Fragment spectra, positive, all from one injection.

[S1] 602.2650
276.1443:100[C12H22NO6+] 438.1971:34[C18H32NO11+] 258.1334:28[C12H20NO5+] 277.1466:12 230.1380:12[C11H20NO4+] 210.1114:11[C11H16NO3+] 584.2564:10[C24H42NO15+ (H2O lost)] 248.1485:7[C11H22NO5+] 439.2009:6 259.1376:4 365.1367:4 132.1016:3 420.1852:3 129.0560:3
Likely formula C24H43NO16 ([M+H]+, ion C24H44NO16+). Retention time: 0.5 min.

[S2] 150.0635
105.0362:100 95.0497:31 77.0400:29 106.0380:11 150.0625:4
Composition C9H9O2+; not identified further. What was isolated is the M+1 isotope of that ion. Retention time: 0.6 min.

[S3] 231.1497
121.0656:100[C8H9O+] 111.0925:48[C6H11N2+] 103.0554:22[C8H7+] 231.1503:21[C14H19N2O+ (precursor)] 93.0706:12[C7H9+] 105.0440:11[C6H5N2+] 91.0560:10[C7H7+] 122.0688:9 95.0505:7[C6H7O+] 215.0230:3 197.0145:3 77.0411:3 112.0965:3 104.0589:2
Best ion formula, uncertain: C14H19N2O+. This scan alone may not settle the call. Retention time: 2.7 min.

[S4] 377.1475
243.0883:100 377.1477:34[C17H21N4O6+ (precursor)] 149.0600:19[C9H9O2+] 244.0926:14 172.0865:12[C10H10N3+] 216.0771:8[C11H10N3O2+] 200.0802:8 359.1375:5[C17H19N4O5+ (H2O lost)] 121.0645:4[C8H9O+] 105.0356:4 198.0661:3 150.0628:3 190.0957:2
Tentatively Riboflavin, Cc1cc2nc3c(=O)[nH]c(=O)nc-3n(CC(O)C(O)C(O)CO)c2cc1C (C17H20N4O6, [M+H]+). This scan alone may not settle the call. Retention time: 2.8 min.
Candidates for C17H20N4O6 [M+H]+, with the chance of each: Riboflavin, Cc1cc2nc3c(=O)[nH]c(=O)nc-3n(CC(O)C(O)C(O)CO)c2cc1C 0.56 | Cc1cc2nc(-c3nnco3)c(=O)n(CC(O)C(O)C(O)CO)c2cc1C 0.04 | Cc1cc2nc3[nH]c(=O)n(CC(O)C(O)C(O)CO)c(=O)c3nc2cc1C 0.03 | not listed 0.37

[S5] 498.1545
185.0814:100[C9H13O4+] 153.0541:22 186.0851:15 209.0816:12[C11H13O4+] 197.0801:11 337.1080:11 170.0585:9 317.0848:8 227.0930:8 167.0700:8 154.0605:7 194.0596:5 283.0265:5 133.0501:4[C5H9O4+]
Best ion formula, uncertain: C19H29N3NaO9S+. Another ion of the same compound would help confirm this. Retention time: 2.5 min.

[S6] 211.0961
105.0345:100[C7H5O+ benzoyl] 149.0593:51[C9H9O2+ from *CCOC(=O)c1ccccc1] 95.0504:11[C6H7O+] 77.0421:6 106.0391:5 209.1289:3 150.0617:2
[M+H]+ of C11H14O4, probably 2-(2-Hydroxyethoxy)ethyl benzoate, O=C(OCCOCCO)c1ccccc1. Class: Benzene and substituted derivatives. Retention time: 1.2 min.
Candidates for C11H14O4 [M+H]+, with the chance of each: 2-(2-Hydroxyethoxy)ethyl benzoate, O=C(OCCOCCO)c1ccccc1 0.75 | not listed 0.25

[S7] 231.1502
121.0657:100[C8H9O+] 111.0926:42[C6H11N2+] 103.0552:18[C8H7+] 231.1470:15 105.0364:14 91.0556:13[C7H7+] 197.0159:11 215.0226:10 93.0693:8[C7H9+] 122.0684:7 95.0476:7[C6H7O+] 77.0347:4
Best ion formula, uncertain: C14H19N2O+. This scan alone may not settle the call. Retention time: 2.8 min.

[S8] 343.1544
105.0343:100[C7H5O+] 163.0760:91[C10H11O2+] 185.0804:10[C9H13O4+] 164.0776:9 153.0567:8[C8H9O3+] 106.0370:7 154.0611:5 95.0490:2
Tentatively Di(propylene glycol) dibenzoate, CC(COCC(C)OC(=O)c1ccccc1)OC(=O)c1ccccc1 (C20H22O5, [M+H]+). Class: Benzene and substituted derivatives. Retention time: 2.3 min.
Candidates for C20H22O5 [M+H]+, with the chance of each: Di(propylene glycol) dibenzoate, CC(COCC(C)OC(=O)c1ccccc1)OC(=O)c1ccccc1 0.60 | 2-(2-benzoyloxypropoxy)propyl benzoate, CC(COC(=O)c1ccccc1)OCC(C)OC(=O)c1ccccc1 0.11 | 3-(3-benzoyloxypropoxy)propyl benzoate, O=C(OCCCOCCCOC(=O)c1ccccc1)c1ccccc1 0.10 | 2-(1-benzoyloxypropan-2-yloxy)propyl benzoate, CC(COC(=O)c1ccccc1)OC(C)COC(=O)c1ccccc1 0.09 | not listed 0.10

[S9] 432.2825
133.0862:100[C6H13O3+ from *CCOCCOCCO] 89.0607:72[C4H9O2+ from *CCOCCO] 177.1136:34[C8H17O4+ from *CCOCCOCCOCCO] 415.2561:22[C18H39O10+ (NH3 lost)] 90.0660:5 134.0893:5 149.0613:4[C9H9O2+] 131.0693:4[C6H11O3+] 221.1389:4[C10H21O5+ from *CCOCCOCCOCCOCCO] 327.2030:4 178.1151:3 371.2296:3 107.0678:3 233.0787:2
[M+NH4]+ of C18H38O10, probably Nonaethylene glycol, OCCOCCOCCOCCOCCOCCOCCOCCOCCO. Class: Organooxygen compounds. Retention time: 3.0 min.
Candidates for C18H38O10 [M+NH4]+, with the chance of each: Nonaethylene glycol, OCCOCCOCCOCCOCCOCCOCCOCCOCCO 0.87 | not listed 0.13

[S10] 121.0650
105.0447:100 95.0500:53[C6H7O+ (C2H2 lost)] 103.0532:53[C8H7+ (H2O lost)] 77.0390:52[C6H5+ (C2H4O lost)] 91.0555:36[C7H7+ (CH2O lost)] 102.0448:12 96.0544:10 94.0439:9 106.0474:9 80.0508:8 92.0590:7 121.0661:6[C8H9O+ (precursor)] 81.0586:6 78.0362:6
Best ion formula, uncertain: C8H9O+. This scan alone may not settle the call. Retention time: 0.4 min.

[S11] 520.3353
133.0863:100[C6H13O3+ from *CCOCCOCCO] 89.0605:83[C4H9O2+ from *CCOCCO] 177.1136:36[C8H17O4+ from *CCOCCOCCOCCO] 134.0902:14 503.3110:11[C22H47O12+ (NH3 lost)] 337.1059:11 90.0636:7 221.1364:7[C10H21O5+ from *CCOCCOCCOCCOCCO] 107.0726:5 504.3093:4 416.1866:4 149.0630:4 87.0453:4 117.0929:4
[M+NH4]+ of C22H46O12, probably undecaethylene glycol, OCCOCCOCCOCCOCCOCCOCCOCCOCCOCCOCCO. Class: Organooxygen compounds. Retention time: 3.2 min.
Candidates for C22H46O12 [M+NH4]+, with the chance of each: undecaethylene glycol, OCCOCCOCCOCCOCCOCCOCCOCCOCCOCCOCCO 0.84 | not listed 0.16

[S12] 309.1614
121.0651:100[C8H9O+] 189.1034:56[C11H13N2O+] 309.1616:29[C19H21N2O2+ (precursor)] 122.0703:9 191.0850:8[C15H11+] 105.0327:7[C7H5O+] 69.0472:7 103.0552:7[C8H7+] 285.0655:5 293.1436:5 215.0218:5 190.1039:4
Likely formula C19H20N2O2 ([M+H]+, ion C19H21N2O2+). Retention time: 2.8 min.

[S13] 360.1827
163.0751:100[C10H11O2+] 105.0348:76[C7H5O+] 121.0656:7[C8H9O+] 164.0792:6 136.0752:6 106.0371:6 205.0903:6 183.0789:5[C13H11O+] 261.1347:4 95.0583:4
Tentatively Di(propylene glycol) dibenzoate, CC(COCC(C)OC(=O)c1ccccc1)OC(=O)c1ccccc1 (C20H22O5, [M+NH4]+). Class: Benzene and substituted derivatives. Retention time: 2.8 min.
Candidates for C20H22O5 [M+NH4]+, with the chance of each: Di(propylene glycol) dibenzoate, CC(COCC(C)OC(=O)c1ccccc1)OC(=O)c1ccccc1 0.62 | 2-(2-benzoyloxypropoxy)propyl benzoate, CC(COC(=O)c1ccccc1)OCC(C)OC(=O)c1ccccc1 0.14 | 2-(1-benzoyloxypropan-2-yloxy)propyl benzoate, CC(COC(=O)c1ccccc1)OC(C)COC(=O)c1ccccc1 0.06 | 3-(3-benzoyloxypropoxy)propyl benzoate, O=C(OCCCOCCCOC(=O)c1ccccc1)c1ccccc1 0.04 | not listed 0.14

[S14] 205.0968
146.0598:100[C9H8NO+ (C2H5NO lost)] 118.0650:100[C8H8N+ from *c1c[nH]c2ccccc12] 143.0723:56 144.0806:47[C10H10N+ (CH3NO2 lost)] 132.0804:29[C9H10N+ from *Cc1c[nH]c2ccccc12] 142.0652:24[C10H8N+ (CH5NO2 lost)] 130.0651:21[C9H8N+ indolylmethyl (quinolinium)] 170.0597:21[C11H8NO+ (H2O + NH3 lost)] 115.0544:20[C9H7+ (C2H6N2O2 lost)] 188.0704:16[C11H10NO2+ (NH3 lost)] 159.0912:15[C10H11N2+ tryptophan immonium] 117.0579:13 91.0551:10[C7H7+] 147.0632:9
[M+H]+ of C11H12N2O2, probably Tryptophan, NC(Cc1c[nH]c2ccccc12)C(=O)O. Class: Indoles and derivatives. Retention time: 0.9 min.
Candidates for C11H12N2O2 [M+H]+, with the chance of each: Tryptophan, NC(Cc1c[nH]c2ccccc12)C(=O)O 0.72 | not listed 0.28

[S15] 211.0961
105.0346:100[C7H5O+ benzoyl] 149.0594:49[C9H9O2+ from *CCOC(=O)c1ccccc1] 95.0488:12[C6H7O+] 77.0393:6[C6H5+ phenyl] 150.0651:6 106.0399:4 109.0676:3 135.0415:2 125.1085:2
[M+H]+ of C11H14O4, probably 2-(2-Hydroxyethoxy)ethyl benzoate, O=C(OCCOCCO)c1ccccc1. Class: Benzene and substituted derivatives. Retention time: 1.4 min.
Candidates for C11H14O4 [M+H]+, with the chance of each: 2-(2-Hydroxyethoxy)ethyl benzoate, O=C(OCCOCCO)c1ccccc1 0.75 | not listed 0.25

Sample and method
Sample origin: Homo sapiens
Instrument: maXis
Preparation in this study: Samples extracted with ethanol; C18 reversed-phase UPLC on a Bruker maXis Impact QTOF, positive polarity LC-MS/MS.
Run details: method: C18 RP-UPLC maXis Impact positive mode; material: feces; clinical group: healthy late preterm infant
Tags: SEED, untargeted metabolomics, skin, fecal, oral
